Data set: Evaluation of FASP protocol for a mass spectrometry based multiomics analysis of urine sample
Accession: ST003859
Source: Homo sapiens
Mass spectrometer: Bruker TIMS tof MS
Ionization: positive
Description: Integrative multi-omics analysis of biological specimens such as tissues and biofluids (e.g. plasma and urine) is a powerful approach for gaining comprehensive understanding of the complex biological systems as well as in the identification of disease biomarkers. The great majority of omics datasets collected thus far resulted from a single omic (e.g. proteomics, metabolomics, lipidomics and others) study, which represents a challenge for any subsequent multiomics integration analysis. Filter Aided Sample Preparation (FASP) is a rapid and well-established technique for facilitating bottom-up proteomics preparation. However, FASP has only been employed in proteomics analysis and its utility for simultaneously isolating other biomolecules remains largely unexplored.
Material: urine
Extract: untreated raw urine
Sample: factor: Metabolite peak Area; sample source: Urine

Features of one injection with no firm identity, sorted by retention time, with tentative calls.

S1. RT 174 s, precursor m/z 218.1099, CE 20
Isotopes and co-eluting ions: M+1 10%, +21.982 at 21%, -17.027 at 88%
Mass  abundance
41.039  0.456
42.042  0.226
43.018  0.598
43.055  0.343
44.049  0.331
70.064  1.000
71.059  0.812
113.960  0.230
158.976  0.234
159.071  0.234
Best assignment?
Tentatively Acetylcitrulline, CC(=O)NC(CCCNC(N)=O)C(=O)O (C8H15N3O4, [M+H]+). Class: Carboxylic acids and derivatives. This scan alone may not settle the call.
Assigned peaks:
- m/z 41.039 C3H5+
- m/z 43.018 C2H3O+
- m/z 43.055 C3H7+
- m/z 44.049 C2H6N+
- m/z 70.064 C4H8N+
- m/z 71.059 C3H7N2+
Chance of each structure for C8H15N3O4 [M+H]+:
- Acetylcitrulline, CC(=O)NC(CCCNC(N)=O)C(=O)O, p=0.66
- something else, p=0.34

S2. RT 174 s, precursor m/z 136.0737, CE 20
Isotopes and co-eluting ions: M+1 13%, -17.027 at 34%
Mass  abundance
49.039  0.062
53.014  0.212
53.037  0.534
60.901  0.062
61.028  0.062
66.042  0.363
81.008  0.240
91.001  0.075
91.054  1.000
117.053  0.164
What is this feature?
Composition C8H10NO+; not identified further. This scan alone may not settle the call.
Assigned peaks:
- m/z 53.037 C4H5+ loss of C4H5NO
- m/z 91.054 C7H7+ loss of CH3NO

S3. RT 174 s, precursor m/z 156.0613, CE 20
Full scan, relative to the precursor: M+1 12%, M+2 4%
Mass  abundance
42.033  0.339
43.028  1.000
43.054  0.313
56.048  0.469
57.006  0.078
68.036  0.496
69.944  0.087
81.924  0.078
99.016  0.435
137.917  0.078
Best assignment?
Low-mass fragments fit 56.048 C3H6N+, 43.054 C3H7+, 42.033 C2H4N+.

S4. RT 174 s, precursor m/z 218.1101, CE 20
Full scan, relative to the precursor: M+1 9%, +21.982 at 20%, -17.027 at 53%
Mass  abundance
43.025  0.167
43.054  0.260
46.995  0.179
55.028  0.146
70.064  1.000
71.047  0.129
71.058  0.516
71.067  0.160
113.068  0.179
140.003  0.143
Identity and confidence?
Tentatively Acetylcitrulline, CC(=O)NC(CCCNC(N)=O)C(=O)O (C8H15N3O4, [M+H]+). Class: Carboxylic acids and derivatives. This scan alone may not settle the call.
Assigned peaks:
- m/z 43.054 C3H7+
- m/z 55.028 C2H3N2+
- m/z 70.064 C4H8N+
- m/z 71.058 C3H7N2+
Chance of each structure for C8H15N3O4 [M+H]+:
- Acetylcitrulline, CC(=O)NC(CCCNC(N)=O)C(=O)O, p=0.65
- something else, p=0.35

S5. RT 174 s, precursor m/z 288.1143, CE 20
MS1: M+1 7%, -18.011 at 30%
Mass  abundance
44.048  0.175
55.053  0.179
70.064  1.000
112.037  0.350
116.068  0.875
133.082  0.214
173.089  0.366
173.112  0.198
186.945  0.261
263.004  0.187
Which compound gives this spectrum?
C11H18N3O6+; most likely C11H17N3O6 as [M+H]+. No structure assigned. This scan alone may not settle the call.
Assigned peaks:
- m/z 44.048 C2H6N+
- m/z 55.053 C4H7+
- m/z 70.064 C4H8N+
- m/z 112.037 C5H6NO2+
- m/z 173.089 C7H13N2O3+
Chance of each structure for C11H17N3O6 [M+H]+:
- Asp-Gly-Pro, NC(CC(=O)O)C(=O)NCC(=O)N1CCCC1C(=O)O, p=0.20
- NC(CC(=O)NCC(=O)N1CCCC1C(=O)O)C(=O)O (in silico), p=0.12
- something else, p=0.68

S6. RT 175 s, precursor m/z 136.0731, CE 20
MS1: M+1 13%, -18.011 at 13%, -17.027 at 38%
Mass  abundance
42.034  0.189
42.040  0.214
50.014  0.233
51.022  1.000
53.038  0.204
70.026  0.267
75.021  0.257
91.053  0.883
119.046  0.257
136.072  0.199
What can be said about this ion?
Composition C8H10NO+; not identified further. This scan alone may not settle the call.
Assigned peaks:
- m/z 42.034 C2H4N+ loss of C6H6O
- m/z 51.022 C4H3+ loss of C4H7NO
- m/z 53.038 C4H5+ loss of C4H5NO
- m/z 91.053 C7H7+ loss of CH3NO

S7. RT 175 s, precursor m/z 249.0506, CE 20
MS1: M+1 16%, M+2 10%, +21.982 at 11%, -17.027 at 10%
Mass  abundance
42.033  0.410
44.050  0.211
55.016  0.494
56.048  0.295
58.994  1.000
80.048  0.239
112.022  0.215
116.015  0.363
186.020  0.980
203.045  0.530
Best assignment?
Tentative composition C8H13N2O5S+. This scan alone may not settle the call.
Assigned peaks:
- m/z 42.033 C2H4N+
- m/z 44.050 C2H6N+
- m/z 55.016 C3H3O+
- m/z 56.048 C3H6N+
- m/z 58.994 C2H3S+
- m/z 80.048 C5H6N+
- m/z 116.015 C4H6NOS+
- m/z 186.020 C7H8NO3S+ loss of CH5NO2
- m/z 203.045 C7H11N2O3S+ loss of CH2O2

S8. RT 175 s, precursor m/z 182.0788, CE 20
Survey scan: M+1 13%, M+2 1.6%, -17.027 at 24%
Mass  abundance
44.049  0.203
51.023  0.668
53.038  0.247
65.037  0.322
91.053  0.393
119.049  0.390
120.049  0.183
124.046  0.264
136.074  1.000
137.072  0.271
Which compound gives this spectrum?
C9H12NO3+; most likely C9H11NO3 as [M+H]+. No structure assigned. Class: Carboxylic acids and derivatives. This scan alone may not settle the call.
Assigned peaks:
- m/z 44.049 C2H6N+
- m/z 51.023 C4H3+
- m/z 53.038 C4H5+
- m/z 65.037 C5H5+
- m/z 91.053 C7H7+ loss of C2H5NO3
- m/z 119.049 C8H7O+ loss of CH5NO2
- m/z 136.074 C8H10NO+ loss of CH2O2
Chance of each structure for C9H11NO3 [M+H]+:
- Tyrosine, NC(Cc1ccc(O)cc1)C(=O)O, p=0.33
- something else, p=0.67

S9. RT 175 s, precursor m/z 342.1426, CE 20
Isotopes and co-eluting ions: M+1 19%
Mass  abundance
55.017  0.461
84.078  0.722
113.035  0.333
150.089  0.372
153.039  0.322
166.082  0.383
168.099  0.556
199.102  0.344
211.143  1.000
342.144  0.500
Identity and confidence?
Low-mass fragments fit 55.017 C3H3O+.

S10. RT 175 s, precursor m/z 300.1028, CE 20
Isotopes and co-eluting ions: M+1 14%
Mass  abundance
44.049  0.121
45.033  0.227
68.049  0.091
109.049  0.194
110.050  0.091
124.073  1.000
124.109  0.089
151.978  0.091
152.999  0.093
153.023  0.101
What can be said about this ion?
Tentative composition C13H18NO7+. This scan alone may not settle the call.
Assigned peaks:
- m/z 44.049 C2H6N+
- m/z 45.033 C2H5O+
- m/z 68.049 C4H6N+
- m/z 109.049 C3H9O4+
- m/z 124.073 C7H10NO+

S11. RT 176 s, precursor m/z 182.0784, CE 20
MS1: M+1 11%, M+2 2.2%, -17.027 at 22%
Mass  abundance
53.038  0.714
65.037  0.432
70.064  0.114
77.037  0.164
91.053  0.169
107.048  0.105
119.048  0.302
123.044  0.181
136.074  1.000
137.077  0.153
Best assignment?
Tentative composition C9H12NO3+.
Assigned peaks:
- m/z 53.038 C4H5+
- m/z 65.037 C5H5+
- m/z 70.064 C4H8N+
- m/z 77.037 C6H5+
- m/z 91.053 C7H7+ loss of C2H5NO3
- m/z 107.048 C7H7O+ loss of C2H5NO2
- m/z 119.048 C8H7O+ loss of CH5NO2
- m/z 123.044 C7H7O2+ loss of C2H5NO
- m/z 136.074 C8H10NO+ loss of CH2O2
Chance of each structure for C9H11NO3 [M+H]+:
- Tyrosine, NC(Cc1ccc(O)cc1)C(=O)O, p=0.18
- o-Tyrosine, NC(Cc1ccccc1O)C(=O)O, p=0.04
- 3-Hydroxyphenylalanine, NC(Cc1cccc(O)c1)C(=O)O, p=0.04
- something else, p=0.74

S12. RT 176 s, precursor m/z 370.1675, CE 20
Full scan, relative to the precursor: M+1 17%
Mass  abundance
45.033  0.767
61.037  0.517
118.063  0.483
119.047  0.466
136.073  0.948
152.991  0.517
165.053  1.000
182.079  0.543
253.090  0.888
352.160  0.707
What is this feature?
Neutral losses: H2O to 352.160. Low-mass fragments fit 45.033 C2H5O+.

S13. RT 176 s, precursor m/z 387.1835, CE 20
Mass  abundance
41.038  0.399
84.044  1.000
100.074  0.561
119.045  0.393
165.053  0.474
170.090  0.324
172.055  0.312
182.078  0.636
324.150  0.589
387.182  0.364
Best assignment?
Low-mass fragments fit 41.038 C3H5+.

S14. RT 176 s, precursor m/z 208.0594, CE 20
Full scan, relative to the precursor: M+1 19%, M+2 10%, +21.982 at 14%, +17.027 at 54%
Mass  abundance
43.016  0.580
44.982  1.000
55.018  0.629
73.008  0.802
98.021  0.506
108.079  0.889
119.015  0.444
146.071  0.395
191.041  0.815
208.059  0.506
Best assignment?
Low-mass fragments fit 55.018 C3H3O+, 43.016 C2H3O+.

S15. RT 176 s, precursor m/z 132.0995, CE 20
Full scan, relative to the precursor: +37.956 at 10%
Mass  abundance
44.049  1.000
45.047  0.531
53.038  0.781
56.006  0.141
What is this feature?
Composition C6H14NO2+; not identified further. This scan alone may not settle the call.
Assigned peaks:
- m/z 44.049 C2H6N+ loss of C4H8O2
- m/z 53.038 C4H5+ loss of C2H9NO2

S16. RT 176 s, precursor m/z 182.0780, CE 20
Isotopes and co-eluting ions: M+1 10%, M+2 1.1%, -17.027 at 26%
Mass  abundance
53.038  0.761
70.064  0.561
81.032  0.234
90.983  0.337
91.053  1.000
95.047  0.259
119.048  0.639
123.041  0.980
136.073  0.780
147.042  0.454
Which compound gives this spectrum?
C9H12NO3+; most likely C9H11NO3 as [M+H]+. No structure assigned. This scan alone may not settle the call.
Assigned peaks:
- m/z 53.038 C4H5+
- m/z 70.064 C4H8N+
- m/z 81.032 C5H5O+
- m/z 91.053 C7H7+ loss of C2H5NO3
- m/z 95.047 C6H7O+ loss of C3H5NO2
- m/z 119.048 C8H7O+ loss of CH5NO2
- m/z 136.073 C8H10NO+ loss of CH2O2
- m/z 147.042 C9H7O2+ loss of H2O + NH3
Chance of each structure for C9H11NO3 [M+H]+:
- Tyrosine, NC(Cc1ccc(O)cc1)C(=O)O, p=0.33
- something else, p=0.67

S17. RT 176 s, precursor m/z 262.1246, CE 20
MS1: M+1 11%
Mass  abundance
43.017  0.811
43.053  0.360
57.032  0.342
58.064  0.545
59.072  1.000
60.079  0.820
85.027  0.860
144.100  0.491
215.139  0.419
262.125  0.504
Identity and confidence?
C11H20NO6+; most likely C11H19NO6 as [M+H]+. No structure assigned. This scan alone may not settle the call.
Assigned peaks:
- m/z 43.017 C2H3O+
- m/z 43.053 C3H7+
- m/z 57.032 C3H5O+
- m/z 58.064 C3H8N+
- m/z 60.079 C3H10N+
- m/z 85.027 C4H5O2+
- m/z 144.100 C7H14NO2+
- m/z 262.125 C11H20NO6+ (precursor)

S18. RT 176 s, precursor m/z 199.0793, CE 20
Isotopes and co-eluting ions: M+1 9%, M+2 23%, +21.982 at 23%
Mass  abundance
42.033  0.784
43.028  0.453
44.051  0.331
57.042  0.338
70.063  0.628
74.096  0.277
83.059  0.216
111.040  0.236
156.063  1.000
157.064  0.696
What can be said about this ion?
C7H11N4O3+; most likely C7H10N4O3 as [M+H]+. No structure assigned. This scan alone may not settle the call.
Assigned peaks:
- m/z 42.033 C2H4N+
- m/z 44.051 C2H6N+
- m/z 70.063 C4H8N+
- m/z 83.059 C4H7N2+

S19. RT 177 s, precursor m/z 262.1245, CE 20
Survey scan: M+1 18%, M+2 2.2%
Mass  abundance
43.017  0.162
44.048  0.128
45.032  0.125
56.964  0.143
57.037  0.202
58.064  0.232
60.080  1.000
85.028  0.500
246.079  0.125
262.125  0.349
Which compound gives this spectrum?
A weak lead: CAR 4:1;O2, C11H19NO6, [M+H]+.
Assigned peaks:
- m/z 43.017 C2H3O+
- m/z 44.048 C2H6N+
- m/z 45.032 C2H5O+
- m/z 58.064 C3H8N+
- m/z 60.080 C3H10N+
- m/z 85.028 C4H5O2+
- m/z 262.125 C11H20NO6+ (precursor)

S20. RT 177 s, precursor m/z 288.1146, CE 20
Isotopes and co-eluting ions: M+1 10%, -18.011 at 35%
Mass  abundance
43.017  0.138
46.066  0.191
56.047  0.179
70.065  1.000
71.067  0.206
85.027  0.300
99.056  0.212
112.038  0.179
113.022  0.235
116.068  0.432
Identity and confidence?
C11H18N3O6+; most likely C11H17N3O6 as [M+H]+. No structure assigned. This scan alone may not settle the call.
Assigned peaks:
- m/z 43.017 C2H3O+
- m/z 46.066 C2H8N+
- m/z 56.047 C3H6N+
- m/z 70.065 C4H8N+
- m/z 99.056 C4H7N2O+
- m/z 112.038 C5H6NO2+
- m/z 113.022 C5H5O3+
- m/z 116.068 C5H10NO2+
Chance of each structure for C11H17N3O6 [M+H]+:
- Asp-Gly-Pro, NC(CC(=O)O)C(=O)NCC(=O)N1CCCC1C(=O)O, p=0.20
- NC(CC(=O)NCC(=O)N1CCCC1C(=O)O)C(=O)O (in silico), p=0.12
- something else, p=0.68

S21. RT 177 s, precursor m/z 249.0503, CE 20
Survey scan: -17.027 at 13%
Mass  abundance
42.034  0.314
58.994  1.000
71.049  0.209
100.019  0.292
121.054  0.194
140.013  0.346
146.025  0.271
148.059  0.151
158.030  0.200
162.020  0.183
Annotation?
Tentative composition C8H13N2O5S+. This scan alone may not settle the call.
Assigned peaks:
- m/z 42.034 C2H4N+
- m/z 58.994 C2H3S+
- m/z 71.049 C4H7O+
- m/z 146.025 C5H8NO2S+
- m/z 148.059 C5H10NO4+
- m/z 162.020 C5H8NO3S+ loss of C3H5NO2

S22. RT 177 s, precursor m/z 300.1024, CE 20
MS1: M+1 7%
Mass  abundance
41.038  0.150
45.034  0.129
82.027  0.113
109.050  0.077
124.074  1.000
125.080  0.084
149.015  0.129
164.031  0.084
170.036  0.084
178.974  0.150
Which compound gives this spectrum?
Tentative composition C13H18NO7+. This scan alone may not settle the call.
Assigned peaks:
- m/z 41.038 C3H5+
- m/z 45.034 C2H5O+
- m/z 82.027 C4H4NO+
- m/z 109.050 C3H9O4+
- m/z 124.074 C7H10NO+

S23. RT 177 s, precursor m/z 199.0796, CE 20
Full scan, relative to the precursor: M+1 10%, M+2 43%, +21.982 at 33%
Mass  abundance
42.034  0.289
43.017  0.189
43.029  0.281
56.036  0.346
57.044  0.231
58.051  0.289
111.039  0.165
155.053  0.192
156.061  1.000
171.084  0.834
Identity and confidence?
C7H11N4O3+; most likely C7H10N4O3 as [M+H]+. No structure assigned. This scan alone may not settle the call.
Assigned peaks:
- m/z 42.034 C2H4N+
- m/z 43.017 C2H3O+
- m/z 57.044 C2H5N2+

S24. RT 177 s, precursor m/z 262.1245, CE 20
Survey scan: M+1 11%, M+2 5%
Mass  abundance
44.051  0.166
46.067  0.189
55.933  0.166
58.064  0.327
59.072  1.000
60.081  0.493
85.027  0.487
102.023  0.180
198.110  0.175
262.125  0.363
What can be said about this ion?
C11H20NO6+; most likely C11H19NO6 as [M+H]+. No structure assigned. This scan alone may not settle the call.
Assigned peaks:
- m/z 44.051 C2H6N+
- m/z 58.064 C3H8N+
- m/z 60.081 C3H10N+
- m/z 85.027 C4H5O2+
- m/z 198.110 C10H16NO3+ loss of CH2O2 + H2O
- m/z 262.125 C11H20NO6+ (precursor)

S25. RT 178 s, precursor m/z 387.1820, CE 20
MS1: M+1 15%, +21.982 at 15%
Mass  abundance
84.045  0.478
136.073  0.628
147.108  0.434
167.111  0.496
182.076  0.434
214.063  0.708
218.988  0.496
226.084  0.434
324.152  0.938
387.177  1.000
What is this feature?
Low-mass fragments fit 84.045 C4H6NO+. Commonly read as 84.045 (glutamate or glutamine fragment), though other structures fit.

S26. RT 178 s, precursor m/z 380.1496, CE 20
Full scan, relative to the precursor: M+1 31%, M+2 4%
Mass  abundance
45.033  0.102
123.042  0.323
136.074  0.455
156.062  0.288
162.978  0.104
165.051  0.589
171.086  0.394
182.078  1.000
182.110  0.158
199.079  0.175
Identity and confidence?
Low-mass fragments fit 45.033 C2H5O+.

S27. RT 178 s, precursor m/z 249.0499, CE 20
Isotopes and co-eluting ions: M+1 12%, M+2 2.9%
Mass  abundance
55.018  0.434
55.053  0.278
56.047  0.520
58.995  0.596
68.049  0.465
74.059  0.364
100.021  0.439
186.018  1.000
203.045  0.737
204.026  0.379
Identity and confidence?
Tentative composition C8H13N2O5S+. This scan alone may not settle the call.
Assigned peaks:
- m/z 55.018 C3H3O+
- m/z 55.053 C4H7+
- m/z 56.047 C3H6N+
- m/z 58.995 C2H3S+
- m/z 68.049 C4H6N+
- m/z 74.059 C3H8NO+
- m/z 100.021 C4H6NS+
- m/z 203.045 C7H11N2O3S+ loss of CH2O2

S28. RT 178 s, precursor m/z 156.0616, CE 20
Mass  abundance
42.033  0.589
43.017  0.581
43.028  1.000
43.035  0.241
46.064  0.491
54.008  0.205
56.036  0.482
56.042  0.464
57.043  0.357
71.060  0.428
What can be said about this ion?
Low-mass fragments fit 46.064 C2H8N+, 43.017 C2H3O+, 42.033 C2H4N+.

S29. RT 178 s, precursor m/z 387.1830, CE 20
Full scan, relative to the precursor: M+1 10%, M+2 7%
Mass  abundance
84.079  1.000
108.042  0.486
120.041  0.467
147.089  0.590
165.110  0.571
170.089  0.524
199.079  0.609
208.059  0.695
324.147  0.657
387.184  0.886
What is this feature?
Low-mass fragments fit 84.079 C5H10N+. Commonly read as 84.079 (lysine or pipecolate immonium), though other structures fit.

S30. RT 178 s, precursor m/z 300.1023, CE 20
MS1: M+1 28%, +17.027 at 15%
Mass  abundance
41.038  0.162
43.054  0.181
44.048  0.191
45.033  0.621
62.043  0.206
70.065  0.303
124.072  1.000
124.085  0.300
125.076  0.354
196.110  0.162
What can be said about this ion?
Tentative composition C13H18NO7+. This scan alone may not settle the call. Much of the strong signal is not assigned to this ion.

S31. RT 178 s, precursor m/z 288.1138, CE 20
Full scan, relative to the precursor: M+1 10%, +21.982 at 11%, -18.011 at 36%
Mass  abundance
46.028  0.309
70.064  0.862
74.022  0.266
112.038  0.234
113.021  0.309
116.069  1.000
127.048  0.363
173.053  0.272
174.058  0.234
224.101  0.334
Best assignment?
C11H18N3O6+; most likely C11H17N3O6 as [M+H]+. No structure assigned. This scan alone may not settle the call.
Assigned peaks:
- m/z 46.028 CH4NO+
- m/z 70.064 C4H8N+
- m/z 74.022 C2H4NO2+
- m/z 112.038 C5H6NO2+
- m/z 116.069 C5H10NO2+
- m/z 127.048 C5H7N2O2+
- m/z 173.053 C6H9N2O4+
- m/z 224.101 C10H14N3O3+ loss of CH2O2 + H2O
Chance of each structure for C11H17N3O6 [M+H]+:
- Asp-Gly-Pro, NC(CC(=O)O)C(=O)NCC(=O)N1CCCC1C(=O)O, p=0.18
- NC(CC(=O)NCC(=O)N1CCCC1C(=O)O)C(=O)O (in silico), p=0.11
- something else, p=0.71

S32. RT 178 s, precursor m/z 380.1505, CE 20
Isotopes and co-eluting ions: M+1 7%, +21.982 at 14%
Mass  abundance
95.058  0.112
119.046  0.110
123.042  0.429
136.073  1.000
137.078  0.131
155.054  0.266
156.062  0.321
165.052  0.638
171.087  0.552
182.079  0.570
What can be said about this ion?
Not annotated.

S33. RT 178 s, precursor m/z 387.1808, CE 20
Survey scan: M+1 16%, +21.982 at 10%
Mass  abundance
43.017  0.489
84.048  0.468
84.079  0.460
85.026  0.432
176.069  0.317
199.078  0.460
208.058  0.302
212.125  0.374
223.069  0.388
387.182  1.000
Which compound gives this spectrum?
Low-mass fragments fit 84.079 C5H10N+, 43.017 C2H3O+. Commonly read as 84.079 (lysine or pipecolate immonium), though other structures fit.

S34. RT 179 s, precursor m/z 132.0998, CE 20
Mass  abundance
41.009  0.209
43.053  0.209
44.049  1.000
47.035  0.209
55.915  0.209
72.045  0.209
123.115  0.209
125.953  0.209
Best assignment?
C6H14NO2+; most likely C6H13NO2 as [M+H]+. No structure assigned. This scan alone may not settle the call.
Assigned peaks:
- m/z 43.053 C3H7+ loss of C3H7NO2
- m/z 44.049 C2H6N+ loss of C4H8O2
- m/z 72.045 C3H6NO+ loss of C3H8O
Chance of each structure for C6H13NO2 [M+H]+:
- Leucine, CC(C)CC(N)C(=O)O, p=0.31
- something else, p=0.69
